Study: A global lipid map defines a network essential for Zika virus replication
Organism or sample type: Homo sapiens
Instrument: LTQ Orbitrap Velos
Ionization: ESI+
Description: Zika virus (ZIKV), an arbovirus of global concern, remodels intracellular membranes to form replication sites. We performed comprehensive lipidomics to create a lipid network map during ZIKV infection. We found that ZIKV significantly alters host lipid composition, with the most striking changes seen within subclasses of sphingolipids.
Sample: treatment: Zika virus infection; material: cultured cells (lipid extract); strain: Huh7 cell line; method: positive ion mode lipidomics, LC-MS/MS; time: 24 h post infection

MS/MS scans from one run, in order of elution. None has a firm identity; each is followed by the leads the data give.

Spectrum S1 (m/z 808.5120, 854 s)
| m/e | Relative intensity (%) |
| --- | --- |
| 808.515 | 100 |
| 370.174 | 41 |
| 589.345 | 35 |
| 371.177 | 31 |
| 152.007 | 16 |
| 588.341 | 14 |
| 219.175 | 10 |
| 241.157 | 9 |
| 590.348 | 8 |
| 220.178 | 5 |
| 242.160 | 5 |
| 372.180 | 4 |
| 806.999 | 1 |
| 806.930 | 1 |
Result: Best ion formula, uncertain: C48H69N3NaO6+. The selected precursor is its M+2 isotope peak. Confidence 0.63.

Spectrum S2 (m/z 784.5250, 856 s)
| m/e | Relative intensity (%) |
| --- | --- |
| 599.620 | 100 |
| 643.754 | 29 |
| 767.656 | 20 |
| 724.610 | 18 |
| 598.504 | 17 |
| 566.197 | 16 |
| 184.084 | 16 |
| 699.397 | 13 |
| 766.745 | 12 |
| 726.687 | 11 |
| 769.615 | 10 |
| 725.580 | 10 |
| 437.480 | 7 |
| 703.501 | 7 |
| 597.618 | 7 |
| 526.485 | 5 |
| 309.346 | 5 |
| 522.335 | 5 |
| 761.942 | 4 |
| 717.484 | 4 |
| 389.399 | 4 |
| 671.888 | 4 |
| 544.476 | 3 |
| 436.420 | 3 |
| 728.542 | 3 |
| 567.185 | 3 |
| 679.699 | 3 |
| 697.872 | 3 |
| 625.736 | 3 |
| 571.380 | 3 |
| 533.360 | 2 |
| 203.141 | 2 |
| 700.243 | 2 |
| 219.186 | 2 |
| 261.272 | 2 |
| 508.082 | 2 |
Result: Best ion formula, uncertain: C48H70N3O6+. This ion alone may not settle the call. Much of the strong signal is not assigned to this ion.

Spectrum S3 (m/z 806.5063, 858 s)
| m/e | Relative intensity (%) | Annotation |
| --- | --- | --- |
| 588.366 | 100 |  |
| 370.159 | 57 | C28H20N+ |
| 589.367 | 15 |  |
| 241.135 | 10 |  |
| 371.134 | 6 |  |
Result: Likely formula C48H69N3O6 ([M+Na]+, ion C48H69N3NaO6+). A better scan would help confirm this. Confidence 0.75.
Chance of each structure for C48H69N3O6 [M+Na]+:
- 30% Irganox 3114, CC(C)(C)c1cc(Cn2c(=O)n(Cc3cc(C(C)(C)C)c(O)c(C(C)(C)C)c3)c(=O)n(Cc3cc(C(C)(C)C)c(O)c(C(C)(C)C)c3)c2=O)cc(C(C)(C)C)c1O
- 70% none of these

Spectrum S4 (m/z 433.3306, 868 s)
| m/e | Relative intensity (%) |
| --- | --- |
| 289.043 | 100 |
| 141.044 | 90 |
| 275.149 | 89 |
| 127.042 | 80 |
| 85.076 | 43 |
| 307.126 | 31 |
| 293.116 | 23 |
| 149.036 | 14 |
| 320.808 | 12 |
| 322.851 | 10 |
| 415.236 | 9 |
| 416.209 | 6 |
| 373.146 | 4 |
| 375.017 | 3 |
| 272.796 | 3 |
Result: Best ion formula, uncertain: C27H45O4+. A better scan would help confirm this. Much of the strong signal is not assigned to this ion.

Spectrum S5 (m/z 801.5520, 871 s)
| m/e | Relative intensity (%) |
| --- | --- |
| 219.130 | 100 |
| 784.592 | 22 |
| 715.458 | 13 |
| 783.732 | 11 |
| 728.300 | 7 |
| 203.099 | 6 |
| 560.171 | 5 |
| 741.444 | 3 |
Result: Best ion formula, uncertain: C48H73N4O6+. This ion alone may not settle the call. Much of the strong signal is not assigned to this ion.

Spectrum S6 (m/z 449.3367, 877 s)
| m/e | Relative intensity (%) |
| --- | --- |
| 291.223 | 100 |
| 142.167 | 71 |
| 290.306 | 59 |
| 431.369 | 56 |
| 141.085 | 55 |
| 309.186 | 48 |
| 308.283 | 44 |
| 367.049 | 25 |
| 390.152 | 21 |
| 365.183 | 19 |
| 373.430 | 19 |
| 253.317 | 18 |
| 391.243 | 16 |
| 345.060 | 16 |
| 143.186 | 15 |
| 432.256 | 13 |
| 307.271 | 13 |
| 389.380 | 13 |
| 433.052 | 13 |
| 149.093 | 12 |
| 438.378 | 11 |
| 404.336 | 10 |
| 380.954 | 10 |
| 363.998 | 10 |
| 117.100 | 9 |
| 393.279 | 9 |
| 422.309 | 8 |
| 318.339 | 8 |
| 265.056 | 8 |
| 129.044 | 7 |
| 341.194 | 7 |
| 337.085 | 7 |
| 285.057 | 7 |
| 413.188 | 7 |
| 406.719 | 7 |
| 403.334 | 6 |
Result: Best ion formula, uncertain: C26H45N2O4+. A better scan would help confirm this. Much of the strong signal is not assigned to this ion.

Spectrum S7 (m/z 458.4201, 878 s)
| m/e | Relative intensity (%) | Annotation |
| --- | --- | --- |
| 325.309 | 100 | C21H41O2+ |
| 174.118 | 56 |  |
| 440.434 | 15 |  |
| 326.351 | 12 |  |
| 441.330 | 12 |  |
| 156.091 | 6 |  |
| 175.041 | 5 |  |
| 450.126 | 3 |  |
| 400.254 | 2 |  |
Result: Ion formula C27H56NO4+; adduct and structure open. Class: Fatty Acyls. A better scan would help confirm this. Confidence 0.97.

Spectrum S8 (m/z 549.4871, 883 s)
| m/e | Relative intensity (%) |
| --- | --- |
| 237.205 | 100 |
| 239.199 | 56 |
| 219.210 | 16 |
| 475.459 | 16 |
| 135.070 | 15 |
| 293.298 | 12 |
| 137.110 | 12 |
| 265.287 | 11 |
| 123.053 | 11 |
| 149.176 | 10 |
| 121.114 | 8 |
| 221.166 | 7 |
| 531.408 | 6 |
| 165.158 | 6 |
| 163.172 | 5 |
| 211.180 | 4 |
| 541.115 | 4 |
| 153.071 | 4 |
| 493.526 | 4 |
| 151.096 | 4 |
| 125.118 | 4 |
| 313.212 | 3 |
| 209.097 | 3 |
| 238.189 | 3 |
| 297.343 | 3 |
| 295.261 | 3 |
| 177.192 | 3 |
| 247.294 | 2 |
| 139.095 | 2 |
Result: Ion formula C35H65O4+; adduct and structure open. A better scan would help confirm this.

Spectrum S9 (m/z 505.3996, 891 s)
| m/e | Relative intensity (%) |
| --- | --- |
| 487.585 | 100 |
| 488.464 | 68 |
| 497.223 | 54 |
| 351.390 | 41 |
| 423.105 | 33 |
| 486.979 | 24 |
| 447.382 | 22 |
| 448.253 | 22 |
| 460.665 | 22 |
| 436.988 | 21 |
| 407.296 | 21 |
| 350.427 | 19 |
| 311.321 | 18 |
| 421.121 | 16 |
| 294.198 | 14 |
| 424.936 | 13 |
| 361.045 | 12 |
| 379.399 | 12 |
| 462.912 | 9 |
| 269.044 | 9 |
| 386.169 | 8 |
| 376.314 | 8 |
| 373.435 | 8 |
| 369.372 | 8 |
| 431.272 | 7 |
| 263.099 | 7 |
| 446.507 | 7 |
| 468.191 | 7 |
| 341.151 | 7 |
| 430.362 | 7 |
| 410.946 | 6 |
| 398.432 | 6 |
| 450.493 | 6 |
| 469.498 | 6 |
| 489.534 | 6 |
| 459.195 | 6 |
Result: Best ion formula, uncertain: C30H53N2O4+. A better scan would help confirm this. Much of the strong signal is not assigned to this ion.

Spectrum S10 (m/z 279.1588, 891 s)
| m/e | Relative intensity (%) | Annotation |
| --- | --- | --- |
| 149.023 | 100 | C8H5O3+ |
| 262.180 | 5 |  |
Result: Likely formula C16H22O4 ([M+H]+, ion C16H23O4+). Class: Benzene and substituted derivatives. Confidence 0.98.
Chance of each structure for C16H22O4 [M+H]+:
- 30% Dibutyl phthalate, CCCCOC(=O)c1ccccc1C(=O)OCCCC
- 11% Diisobutyl phthalate, CC(C)COC(=O)c1ccccc1C(=O)OCC(C)C
- 7% MEHP, CCCCC(CC)COC(=O)c1ccccc1C(=O)O
- 5% Octyl hydrogen phthalate, CCCCCCCCOC(=O)c1ccccc1C(=O)O
- 47% none of these

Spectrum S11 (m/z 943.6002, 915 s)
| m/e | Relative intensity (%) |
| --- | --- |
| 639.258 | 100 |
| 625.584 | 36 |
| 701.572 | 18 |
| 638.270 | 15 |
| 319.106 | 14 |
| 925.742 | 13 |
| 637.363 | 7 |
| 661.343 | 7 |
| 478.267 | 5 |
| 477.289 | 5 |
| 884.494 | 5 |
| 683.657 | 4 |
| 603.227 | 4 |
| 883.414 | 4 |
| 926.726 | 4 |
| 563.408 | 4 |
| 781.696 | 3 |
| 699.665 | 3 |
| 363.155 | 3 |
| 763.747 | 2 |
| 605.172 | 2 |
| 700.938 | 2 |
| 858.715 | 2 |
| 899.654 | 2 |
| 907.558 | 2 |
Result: Best ion formula, uncertain: C49H88N2O13P+. This ion alone may not settle the call. Much of the strong signal is not assigned to this ion.

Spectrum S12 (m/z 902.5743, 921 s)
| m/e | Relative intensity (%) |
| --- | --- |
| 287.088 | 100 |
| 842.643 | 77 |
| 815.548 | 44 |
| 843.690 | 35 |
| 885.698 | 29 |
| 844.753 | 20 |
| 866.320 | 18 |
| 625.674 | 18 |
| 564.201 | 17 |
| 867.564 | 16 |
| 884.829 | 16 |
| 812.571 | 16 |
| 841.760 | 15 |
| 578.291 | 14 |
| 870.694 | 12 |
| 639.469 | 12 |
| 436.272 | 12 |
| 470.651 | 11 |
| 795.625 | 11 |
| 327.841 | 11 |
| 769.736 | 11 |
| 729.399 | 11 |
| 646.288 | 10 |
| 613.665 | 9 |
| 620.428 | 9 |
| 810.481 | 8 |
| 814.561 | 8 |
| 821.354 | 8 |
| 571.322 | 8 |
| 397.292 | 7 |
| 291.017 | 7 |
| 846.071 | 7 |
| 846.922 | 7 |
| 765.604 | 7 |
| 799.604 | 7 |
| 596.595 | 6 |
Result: Best ion formula, uncertain: C47H85NO13P+.

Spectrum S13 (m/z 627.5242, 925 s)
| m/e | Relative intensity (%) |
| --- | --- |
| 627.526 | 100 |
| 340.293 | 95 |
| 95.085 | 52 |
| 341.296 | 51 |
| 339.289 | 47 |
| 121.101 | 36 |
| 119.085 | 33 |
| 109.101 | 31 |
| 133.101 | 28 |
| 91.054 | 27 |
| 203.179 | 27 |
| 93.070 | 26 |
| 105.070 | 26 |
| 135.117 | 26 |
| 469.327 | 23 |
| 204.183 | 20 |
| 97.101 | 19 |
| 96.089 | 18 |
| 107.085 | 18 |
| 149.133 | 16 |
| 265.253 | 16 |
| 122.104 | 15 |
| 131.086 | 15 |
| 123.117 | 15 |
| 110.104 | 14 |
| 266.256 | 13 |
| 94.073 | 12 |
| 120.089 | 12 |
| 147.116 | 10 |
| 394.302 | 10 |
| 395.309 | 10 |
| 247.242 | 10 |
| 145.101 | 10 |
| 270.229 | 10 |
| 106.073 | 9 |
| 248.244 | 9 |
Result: Best ion formula, uncertain: C41H69O4+. The selected precursor is its M+2 isotope peak. Confidence 0.68.

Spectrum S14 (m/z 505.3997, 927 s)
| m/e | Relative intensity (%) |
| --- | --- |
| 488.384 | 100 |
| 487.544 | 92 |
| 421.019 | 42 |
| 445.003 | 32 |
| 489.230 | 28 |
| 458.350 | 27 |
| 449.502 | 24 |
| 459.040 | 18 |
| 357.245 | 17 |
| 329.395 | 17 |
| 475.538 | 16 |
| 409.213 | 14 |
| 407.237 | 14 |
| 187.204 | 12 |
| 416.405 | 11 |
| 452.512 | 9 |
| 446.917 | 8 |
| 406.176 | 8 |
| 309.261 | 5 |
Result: Best ion formula, uncertain: C30H53N2O4+. A better scan would help confirm this. Much of the strong signal is not assigned to this ion.

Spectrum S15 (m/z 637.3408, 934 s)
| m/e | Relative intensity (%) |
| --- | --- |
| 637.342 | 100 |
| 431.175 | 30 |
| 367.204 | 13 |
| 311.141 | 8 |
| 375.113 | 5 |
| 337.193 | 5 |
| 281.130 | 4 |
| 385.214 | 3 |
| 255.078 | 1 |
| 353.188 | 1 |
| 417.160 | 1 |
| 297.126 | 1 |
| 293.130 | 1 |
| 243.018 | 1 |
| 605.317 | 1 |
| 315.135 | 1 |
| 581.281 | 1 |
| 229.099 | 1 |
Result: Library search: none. Tentative formulas, best first: C34H55O7P2+ (97% of fragment height). Top candidate: [M+H]+ of C34H54O7P2. Under C34H55O7P2+: main product ions: 431.175 C20H33O6P2+, 375.113 C16H25O6P2+, 367.204 C20H32O4P+, 353.188 C19H30O4P+, 337.193 C19H30O3P+, 311.141 C16H24O4P+, 281.130 C15H22O3P+, 255.078 C12H16O4P+.

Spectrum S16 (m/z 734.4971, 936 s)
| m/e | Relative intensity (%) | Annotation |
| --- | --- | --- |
| 675.435 | 100 |  |
| 549.487 | 75 | C35H65O4+ |
| 551.444 | 64 |  |
| 146.982 | 39 |  |
| 529.462 | 27 | C35H61O3+ |
| 313.274 | 13 | C19H37O3+ |
| 184.073 | 11 | C5H15NO4P+ |
| 734.504 | 8 | precursor |
| 95.085 | 4 | C7H11+ |
| 109.101 | 4 | C8H13+ |
| 123.116 | 4 | C9H15+ |
| 324.255 | 4 |  |
| 239.237 | 4 | C16H31O+ |
| 135.117 | 4 | C10H15+ |
| 121.101 | 4 | C9H13+ |
| 237.221 | 4 |  |
| 97.101 | 3 |  |
| 219.210 | 3 |  |
| 311.256 | 3 |  |
| 345.179 | 2 |  |
| 137.133 | 2 |  |
Result: Best ion formula, uncertain: C38H73NO10P+. A better scan would help confirm this. Confidence 0.72.
